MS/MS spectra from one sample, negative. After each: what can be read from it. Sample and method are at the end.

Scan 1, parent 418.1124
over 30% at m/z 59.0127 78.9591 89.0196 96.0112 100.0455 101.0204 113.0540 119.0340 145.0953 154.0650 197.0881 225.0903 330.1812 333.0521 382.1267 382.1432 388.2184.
[M+Cl]- of C14H25NO11; a weak lead is Gal.beta.1-4GlcNAc, CC(=O)NC1C(O)OC(CO)C(OC2OC(CO)C(O)C(O)C2O)C1O or something close to it. Much of the strong signal is not assigned to this ion. RT = 417 s

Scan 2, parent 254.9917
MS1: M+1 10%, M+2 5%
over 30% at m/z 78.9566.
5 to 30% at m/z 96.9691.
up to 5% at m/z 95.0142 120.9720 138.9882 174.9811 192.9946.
Composition C6H8O9P-; not identified further. This scan alone may not settle the call. Much of the strong signal is not assigned to this ion. RT = 416 s

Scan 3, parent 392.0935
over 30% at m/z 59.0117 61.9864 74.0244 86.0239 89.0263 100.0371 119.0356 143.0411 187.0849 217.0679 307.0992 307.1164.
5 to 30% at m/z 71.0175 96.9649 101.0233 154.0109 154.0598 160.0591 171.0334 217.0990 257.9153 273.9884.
Fragments with one fitting formula: 86.0239 C3H4NO2-, 74.0244 C2H4NO2-. RT = 418 s

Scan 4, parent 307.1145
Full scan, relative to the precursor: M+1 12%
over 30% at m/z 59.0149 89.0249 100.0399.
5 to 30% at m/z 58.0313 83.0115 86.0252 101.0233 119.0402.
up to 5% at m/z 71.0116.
C11H19N2O8-; most likely C11H20N2O8 as [M-H]-. No structure assigned. RT = 418 s.
Candidates for C11H20N2O8 [M-H]-, with the chance of each: Tn Antigen, CC(=O)NC1C(OCC(N)C(=O)O)OC(CO)C(O)C1O, p=25%; other, p=75%
Annotated peaks: 59.0149 = C2H3O2-; 86.0252 = C3H4NO2-; 89.0249 = C3H5O3-; 100.0399 = C4H6NO2-; 101.0233 = C4H5O3-

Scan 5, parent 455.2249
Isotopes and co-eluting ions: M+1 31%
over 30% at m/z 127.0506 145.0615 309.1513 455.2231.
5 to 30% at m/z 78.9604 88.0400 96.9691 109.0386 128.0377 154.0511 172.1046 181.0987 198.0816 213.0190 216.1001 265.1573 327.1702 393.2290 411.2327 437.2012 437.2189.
Precursor loses CO2 to 411.2327. Fragments with one fitting formula: 88.0400 C3H6NO2-. RT = 419 s

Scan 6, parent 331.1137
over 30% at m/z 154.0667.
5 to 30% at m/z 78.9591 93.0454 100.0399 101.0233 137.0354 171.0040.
Fragments with one fitting formula: 100.0399 C4H6NO2-, 93.0454 C5H5N2-. RT = 418 s

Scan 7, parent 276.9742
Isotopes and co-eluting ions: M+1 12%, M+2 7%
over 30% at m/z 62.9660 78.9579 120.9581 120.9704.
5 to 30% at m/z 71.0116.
Reads as inorganic or metal-containing ion. RT = 416 s

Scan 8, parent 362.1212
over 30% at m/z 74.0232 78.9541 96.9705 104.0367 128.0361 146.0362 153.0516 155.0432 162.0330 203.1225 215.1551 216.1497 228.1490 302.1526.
Composition C13H20N3O9-; not identified further. Another ion of the same compound would help confirm this. The spectrum may be mixed. RT = 416 s

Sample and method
Source: Homo sapiens
Acquired on: ABI Sciex 6600 TripleTOF
Preparation in this study: Cells washed with PBS, extracted with cold methanol/acetonitrile (1:1), dried, redissolved in acetonitrile/water; HILIC (BEH Amide) with ammonium acetate/hydroxide and acetonitrile gradient; AB Sciex 6600 TripleTOF, positive and negative modes.
Study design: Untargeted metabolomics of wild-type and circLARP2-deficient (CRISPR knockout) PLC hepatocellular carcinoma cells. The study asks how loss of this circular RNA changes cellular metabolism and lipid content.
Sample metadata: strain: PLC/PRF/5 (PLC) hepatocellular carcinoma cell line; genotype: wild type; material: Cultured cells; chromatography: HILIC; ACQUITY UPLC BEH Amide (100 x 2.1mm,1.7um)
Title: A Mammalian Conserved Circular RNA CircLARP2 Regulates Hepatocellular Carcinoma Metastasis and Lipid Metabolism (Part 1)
